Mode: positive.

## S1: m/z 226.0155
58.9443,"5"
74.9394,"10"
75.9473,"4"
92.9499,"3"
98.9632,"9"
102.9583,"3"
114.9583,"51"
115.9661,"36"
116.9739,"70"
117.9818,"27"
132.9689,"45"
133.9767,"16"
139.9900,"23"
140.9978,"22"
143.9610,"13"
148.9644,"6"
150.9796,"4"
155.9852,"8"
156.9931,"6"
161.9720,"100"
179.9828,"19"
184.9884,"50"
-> Reads as inorganic or metal-containing ion. Retention 15.5 min.

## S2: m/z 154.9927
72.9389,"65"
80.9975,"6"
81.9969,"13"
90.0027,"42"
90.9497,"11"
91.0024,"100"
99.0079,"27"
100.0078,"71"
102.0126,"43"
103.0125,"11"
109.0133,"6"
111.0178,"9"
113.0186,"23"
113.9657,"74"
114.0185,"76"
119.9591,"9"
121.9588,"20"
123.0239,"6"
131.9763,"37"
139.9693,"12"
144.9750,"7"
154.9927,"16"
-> Reads as inorganic or metal-containing ion. This scan alone may not settle the call. Retention 15.6 min.

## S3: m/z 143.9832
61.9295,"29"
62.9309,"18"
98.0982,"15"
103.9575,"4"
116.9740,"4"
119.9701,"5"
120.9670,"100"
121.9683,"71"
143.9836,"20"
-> Reads as inorganic or metal-containing ion. Retention 15.6 min.

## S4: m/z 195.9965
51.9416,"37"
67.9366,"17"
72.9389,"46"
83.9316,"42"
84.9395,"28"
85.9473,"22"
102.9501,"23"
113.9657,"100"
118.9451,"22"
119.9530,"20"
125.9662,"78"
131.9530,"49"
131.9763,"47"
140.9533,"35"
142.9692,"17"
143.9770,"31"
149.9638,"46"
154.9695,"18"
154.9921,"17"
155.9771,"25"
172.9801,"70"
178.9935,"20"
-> Reads as inorganic or metal-containing ion. Retention 15.6 min.

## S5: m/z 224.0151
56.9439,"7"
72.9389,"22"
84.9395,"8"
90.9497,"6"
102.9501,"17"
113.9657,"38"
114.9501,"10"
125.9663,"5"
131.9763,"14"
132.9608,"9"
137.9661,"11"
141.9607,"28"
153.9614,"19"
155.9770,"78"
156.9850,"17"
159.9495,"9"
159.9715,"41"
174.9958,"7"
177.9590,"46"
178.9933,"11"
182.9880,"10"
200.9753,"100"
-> Reads as inorganic or metal-containing ion. Retention 15.6 min.

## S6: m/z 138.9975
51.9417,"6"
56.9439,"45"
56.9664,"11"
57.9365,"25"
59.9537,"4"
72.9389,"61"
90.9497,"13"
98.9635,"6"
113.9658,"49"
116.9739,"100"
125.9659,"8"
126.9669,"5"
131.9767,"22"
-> Reads as inorganic or metal-containing ion. Retention 15.6 min.

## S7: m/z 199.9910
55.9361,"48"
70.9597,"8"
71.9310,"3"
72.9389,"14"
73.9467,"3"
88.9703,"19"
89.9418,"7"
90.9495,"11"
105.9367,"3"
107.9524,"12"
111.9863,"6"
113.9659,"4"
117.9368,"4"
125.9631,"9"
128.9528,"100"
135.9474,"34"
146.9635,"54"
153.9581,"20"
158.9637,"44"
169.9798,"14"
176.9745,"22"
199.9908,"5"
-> Reads as inorganic or metal-containing ion. Retention 15.6 min.

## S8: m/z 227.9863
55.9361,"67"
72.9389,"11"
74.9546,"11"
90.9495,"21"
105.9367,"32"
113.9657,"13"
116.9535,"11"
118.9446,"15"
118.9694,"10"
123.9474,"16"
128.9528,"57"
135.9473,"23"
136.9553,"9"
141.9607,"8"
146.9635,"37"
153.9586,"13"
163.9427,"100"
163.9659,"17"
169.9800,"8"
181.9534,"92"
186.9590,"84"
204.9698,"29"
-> Reads as inorganic or metal-containing ion. Retention 15.6 min.

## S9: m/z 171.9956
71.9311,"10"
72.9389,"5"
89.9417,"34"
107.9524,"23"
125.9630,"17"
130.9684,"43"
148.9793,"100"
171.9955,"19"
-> Reads as inorganic or metal-containing ion. Retention 15.7 min.

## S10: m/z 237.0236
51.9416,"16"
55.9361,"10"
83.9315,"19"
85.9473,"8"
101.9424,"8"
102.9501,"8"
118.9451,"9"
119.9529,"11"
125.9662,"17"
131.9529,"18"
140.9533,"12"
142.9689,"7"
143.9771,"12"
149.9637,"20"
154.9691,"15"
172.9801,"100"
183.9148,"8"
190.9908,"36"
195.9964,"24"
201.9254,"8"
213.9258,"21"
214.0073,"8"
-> Reads as inorganic or metal-containing ion. Retention 15.7 min.

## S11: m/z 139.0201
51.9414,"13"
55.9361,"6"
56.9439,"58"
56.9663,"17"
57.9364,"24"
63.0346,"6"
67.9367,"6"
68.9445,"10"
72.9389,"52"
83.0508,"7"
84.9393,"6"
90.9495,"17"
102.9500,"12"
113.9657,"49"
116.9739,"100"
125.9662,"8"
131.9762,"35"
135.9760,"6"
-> Reads as inorganic or metal-containing ion. Retention 15.7 min.

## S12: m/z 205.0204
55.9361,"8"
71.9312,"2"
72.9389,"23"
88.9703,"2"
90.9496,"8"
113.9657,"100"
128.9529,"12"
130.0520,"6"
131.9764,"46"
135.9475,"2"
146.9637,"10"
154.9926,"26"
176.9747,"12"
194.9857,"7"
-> Reads as inorganic or metal-containing ion. Retention 15.7 min.

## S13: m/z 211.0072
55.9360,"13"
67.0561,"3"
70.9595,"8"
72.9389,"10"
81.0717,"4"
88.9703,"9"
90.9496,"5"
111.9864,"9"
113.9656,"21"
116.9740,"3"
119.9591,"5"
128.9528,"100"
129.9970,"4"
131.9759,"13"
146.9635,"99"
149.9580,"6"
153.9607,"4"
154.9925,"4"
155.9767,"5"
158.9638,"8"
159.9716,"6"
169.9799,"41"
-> Reads as inorganic or metal-containing ion. Retention 15.7 min.

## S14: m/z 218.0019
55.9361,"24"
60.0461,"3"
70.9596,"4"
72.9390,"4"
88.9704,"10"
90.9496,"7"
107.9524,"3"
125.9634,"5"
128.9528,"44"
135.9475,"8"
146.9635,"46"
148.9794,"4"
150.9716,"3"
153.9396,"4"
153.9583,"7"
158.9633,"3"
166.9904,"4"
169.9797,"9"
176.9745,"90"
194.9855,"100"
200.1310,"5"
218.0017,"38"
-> Reads as inorganic or metal-containing ion. Retention 15.7 min.

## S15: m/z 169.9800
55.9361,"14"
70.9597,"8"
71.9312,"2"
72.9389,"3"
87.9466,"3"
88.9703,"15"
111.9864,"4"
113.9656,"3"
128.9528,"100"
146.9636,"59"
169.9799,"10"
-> Reads as inorganic or metal-containing ion. Retention 15.7 min.

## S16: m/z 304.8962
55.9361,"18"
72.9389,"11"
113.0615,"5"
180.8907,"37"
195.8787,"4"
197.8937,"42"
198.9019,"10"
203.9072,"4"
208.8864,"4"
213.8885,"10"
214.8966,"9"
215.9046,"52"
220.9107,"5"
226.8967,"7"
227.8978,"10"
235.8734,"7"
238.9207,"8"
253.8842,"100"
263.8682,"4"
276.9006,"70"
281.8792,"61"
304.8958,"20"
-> Reads as inorganic or metal-containing ion. Retention 15.7 min.

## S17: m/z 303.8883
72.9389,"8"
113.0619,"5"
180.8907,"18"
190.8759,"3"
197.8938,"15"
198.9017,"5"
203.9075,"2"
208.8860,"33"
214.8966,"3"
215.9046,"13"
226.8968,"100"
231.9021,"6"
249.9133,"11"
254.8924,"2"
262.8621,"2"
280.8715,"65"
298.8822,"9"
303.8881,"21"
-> Reads as inorganic or metal-containing ion. Retention 15.7 min.

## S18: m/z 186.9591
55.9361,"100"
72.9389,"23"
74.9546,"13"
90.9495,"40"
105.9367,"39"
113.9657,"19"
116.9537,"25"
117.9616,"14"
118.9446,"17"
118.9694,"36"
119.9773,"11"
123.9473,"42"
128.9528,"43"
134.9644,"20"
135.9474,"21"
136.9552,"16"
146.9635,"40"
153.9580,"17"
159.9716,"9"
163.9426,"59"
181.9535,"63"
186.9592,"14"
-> Reads as inorganic or metal-containing ion. Retention 15.7 min.

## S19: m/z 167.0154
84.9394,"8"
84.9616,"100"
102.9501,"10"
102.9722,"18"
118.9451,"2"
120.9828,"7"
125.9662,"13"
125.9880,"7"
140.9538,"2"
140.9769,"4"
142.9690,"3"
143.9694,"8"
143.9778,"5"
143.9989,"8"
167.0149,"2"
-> Reads as inorganic or metal-containing ion. Retention 15.7 min.

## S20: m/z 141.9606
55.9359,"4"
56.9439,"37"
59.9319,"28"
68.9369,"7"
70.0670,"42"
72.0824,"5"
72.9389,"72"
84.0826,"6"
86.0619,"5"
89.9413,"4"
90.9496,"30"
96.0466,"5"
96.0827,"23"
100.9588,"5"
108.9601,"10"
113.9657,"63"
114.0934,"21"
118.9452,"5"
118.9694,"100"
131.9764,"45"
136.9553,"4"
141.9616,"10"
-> Reads as inorganic or metal-containing ion. Retention 15.8 min.

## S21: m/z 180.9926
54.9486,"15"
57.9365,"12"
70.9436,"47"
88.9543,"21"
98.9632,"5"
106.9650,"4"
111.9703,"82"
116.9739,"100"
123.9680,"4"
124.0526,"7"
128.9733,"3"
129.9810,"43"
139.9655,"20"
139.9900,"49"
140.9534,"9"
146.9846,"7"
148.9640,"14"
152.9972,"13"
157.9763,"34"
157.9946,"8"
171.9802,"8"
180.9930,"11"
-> Reads as inorganic or metal-containing ion. Retention 15.8 min.

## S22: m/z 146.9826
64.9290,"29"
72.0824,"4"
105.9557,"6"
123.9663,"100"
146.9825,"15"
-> Reads as inorganic or metal-containing ion. Retention 15.8 min.

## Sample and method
Organism: Homo sapiens
Study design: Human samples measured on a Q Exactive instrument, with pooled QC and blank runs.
Method: Q Exactive
Data set: data grenoble-08-06-2020-blabla
Accession: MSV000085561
